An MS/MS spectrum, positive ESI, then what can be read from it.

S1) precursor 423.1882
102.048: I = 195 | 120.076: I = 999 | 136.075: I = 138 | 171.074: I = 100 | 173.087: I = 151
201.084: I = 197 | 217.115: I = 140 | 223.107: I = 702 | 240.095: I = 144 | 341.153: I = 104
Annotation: Ion formula probably C19H27N4O7+. RT = 76 s.
Candidates for C19H26N4O7 [M+H]+, with the chance of each: CC(NC(=O)C(CCC(=O)O)NC(=O)C(N)Cc1ccccc1)C(=O)NCC(=O)O, p=4%; CC(N)C(=O)NC(CCC(=O)O)C(=O)NC(Cc1ccccc1)C(=O)NCC(=O)O (in silico), p=4%; CC(NC(=O)CCC(NC(=O)CNC(=O)C(N)Cc1ccccc1)C(=O)O)C(=O)O (in silico), p=3%; none of these, p=89%
Peak formulas, by exact mass: 120.076 C3H10N3O2+; 136.075 C8H10NO+; 223.107 C11H15N2O3+

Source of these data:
Organism listed for the study: Homo sapiens
Instrument: maXis
Study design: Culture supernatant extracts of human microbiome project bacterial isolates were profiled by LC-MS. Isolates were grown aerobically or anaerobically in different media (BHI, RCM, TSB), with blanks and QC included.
Medium: tryptic soy broth
Material: culture supernatant
Method: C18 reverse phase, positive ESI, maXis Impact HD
Setting: aerobic
Extract: SPE, 100% methanol elution
Strain: Eubacterium infirmum F0142
Dataset: HMP cultures full set
Accession: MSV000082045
